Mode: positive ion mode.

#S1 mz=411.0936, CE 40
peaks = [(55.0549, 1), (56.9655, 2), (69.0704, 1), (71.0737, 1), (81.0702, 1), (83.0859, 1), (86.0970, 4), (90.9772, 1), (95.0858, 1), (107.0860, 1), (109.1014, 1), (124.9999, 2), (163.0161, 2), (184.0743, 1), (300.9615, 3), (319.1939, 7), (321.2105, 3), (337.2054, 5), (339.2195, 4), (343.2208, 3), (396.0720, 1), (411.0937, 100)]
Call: By mass alone: 109.1014 C8H13+, 107.0860 C8H11+, 95.0858 C7H11+, 86.0970 C5H12N+, 83.0859 C6H11+, 81.0702 C6H9+, 69.0704 C5H9+, 55.0549 C4H7+. No confident formula. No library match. Observed at 495 s.

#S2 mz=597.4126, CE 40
peaks = [(55.0547, 1, "C4H7+"), (67.0550, 2, "C5H7+"), (79.0546, 1, "C6H7+"), (81.0705, 2, "C6H9+"), (91.0546, 1, "C7H7+"), (93.0701, 1, "C7H9+"), (95.0859, 2, "C7H11+"), (121.1010, 1, "C9H13+"), (300.9385, 1), (300.9798, 2), (597.4112, 100, "C35H58NaO6+ (precursor)")]
Call: Tentatively Stigmasterol glucoside, CCC(C=CC(C)C1CCC2C3CC=C4CC(OC5OC(CO)C(O)C(O)C5O)CCC4(C)C3CCC12C)C(C)C or a related isomer (C35H58O6, [M+Na]+). Confidence 0.60. Observed at 495 s.
Possible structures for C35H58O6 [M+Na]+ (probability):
- Stigmasterol glucoside, CCC(C=CC(C)C1CCC2C3CC=C4CC(OC5OC(CO)C(O)C(O)C5O)CCC4(C)C3CCC12C)C(C)C 0.60
- other 0.40

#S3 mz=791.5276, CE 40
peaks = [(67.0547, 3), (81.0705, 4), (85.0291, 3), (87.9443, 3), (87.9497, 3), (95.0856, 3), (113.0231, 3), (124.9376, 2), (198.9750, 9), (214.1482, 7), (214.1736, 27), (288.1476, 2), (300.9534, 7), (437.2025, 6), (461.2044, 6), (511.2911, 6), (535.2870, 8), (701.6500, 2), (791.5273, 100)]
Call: By mass alone: 113.0231 C5H5O3+, 95.0856 C7H11+, 85.0291 C4H5O2+, 81.0705 C6H9+, 67.0547 C5H7+. No confident formula. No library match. Observed at 495 s.

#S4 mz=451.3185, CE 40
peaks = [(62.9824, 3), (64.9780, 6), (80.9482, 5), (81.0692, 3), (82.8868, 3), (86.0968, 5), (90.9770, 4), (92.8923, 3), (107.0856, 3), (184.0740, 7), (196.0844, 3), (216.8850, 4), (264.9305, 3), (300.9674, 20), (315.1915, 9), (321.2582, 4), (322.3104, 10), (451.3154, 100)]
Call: By mass alone: 107.0856 C8H11+, 86.0968 C5H12N+. No confident formula. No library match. Observed at 495 s.

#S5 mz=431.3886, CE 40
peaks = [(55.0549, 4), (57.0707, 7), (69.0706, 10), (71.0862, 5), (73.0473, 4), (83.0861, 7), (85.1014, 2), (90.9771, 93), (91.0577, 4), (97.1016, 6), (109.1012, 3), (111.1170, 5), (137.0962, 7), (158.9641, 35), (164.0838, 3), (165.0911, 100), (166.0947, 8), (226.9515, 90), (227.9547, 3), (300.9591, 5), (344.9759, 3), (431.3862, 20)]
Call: Likely alpha-Tocopherol, Cc1c(C)c2c(c(C)c1O)CCC(C)(CCCC(C)CCCC(C)CCCC(C)C)O2 or a close isomer (C29H50O2, [M+H]+). Some main peaks are unassigned, so the spectrum may be mixed. The spectrum may be mixed. Observed at 494 s.

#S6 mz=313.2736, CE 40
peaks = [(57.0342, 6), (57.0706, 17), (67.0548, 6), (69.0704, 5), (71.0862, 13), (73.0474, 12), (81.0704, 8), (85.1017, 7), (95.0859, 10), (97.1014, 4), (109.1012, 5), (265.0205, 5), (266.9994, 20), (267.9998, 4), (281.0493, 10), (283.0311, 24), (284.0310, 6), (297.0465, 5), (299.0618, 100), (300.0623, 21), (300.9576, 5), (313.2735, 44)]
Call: By mass alone: 95.0859 C7H11+, 85.1017 C6H13+, 81.0704 C6H9+, 71.0862 C5H11+, 69.0704 C5H9+, 67.0548 C5H7+, 57.0706 C4H9+, 57.0342 C3H5O+. No confident formula. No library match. The spectrum may be mixed. Observed at 494 s.

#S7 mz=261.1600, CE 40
peaks = [(62.9826, 2), (67.0551, 3, "C5H7+"), (79.0548, 5, "C6H7+"), (81.0705, 4, "C6H9+"), (84.0813, 2), (93.0702, 7, "C7H9+"), (95.0858, 4, "C7H11+"), (98.0968, 47, "C6H12N+"), (99.1002, 2), (107.0860, 4, "C8H11+"), (109.1012, 2), (114.0917, 6, "C6H12NO+"), (119.0860, 2, "C9H11+"), (121.1012, 6, "C9H13+"), (131.0862, 2), (135.1175, 4, "C10H15+"), (145.1014, 2), (149.1327, 4, "C11H17+"), (192.9405, 2), (214.2517, 11), (243.2115, 4), (261.1605, 100, "C15H21N2O2+ (precursor)")]
Call: Likely formula C15H20N2O2 ([M+H]+, ion C15H21N2O2+). Confidence 0.76. The spectrum may be mixed. Observed at 494 s.

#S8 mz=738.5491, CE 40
peaks = [(55.0551, 1, "C4H7+"), (67.0550, 2, "C5H7+"), (69.0708, 1, "C5H9+"), (79.0548, 1, "C6H7+"), (81.0703, 2, "C6H9+"), (82.0572, 3), (82.0635, 2, "C3H9NNa+"), (93.0703, 1, "C7H9+"), (95.0859, 2, "C7H11+"), (107.0860, 1, "C8H11+"), (300.9568, 1), (484.3257, 4, "C24H47NNaO7+"), (512.3241, 1), (597.4877, 7), (598.4908, 1), (738.5491, 100, "C40H77NNaO9+ (precursor)")]
Call: A weak lead: HexCer 34:1;O3, C40H77NO9, [M+Na]+. Confidence 0.57. Observed at 494 s.

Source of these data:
Source: Triticum aestivum
Mass spectrometer: Thermo Q Exactive HF-X Orbitrap
Strain: Zhengmai 7698
Method: positive polarity, C18
Extract: 80% methanol
Material: grain
Run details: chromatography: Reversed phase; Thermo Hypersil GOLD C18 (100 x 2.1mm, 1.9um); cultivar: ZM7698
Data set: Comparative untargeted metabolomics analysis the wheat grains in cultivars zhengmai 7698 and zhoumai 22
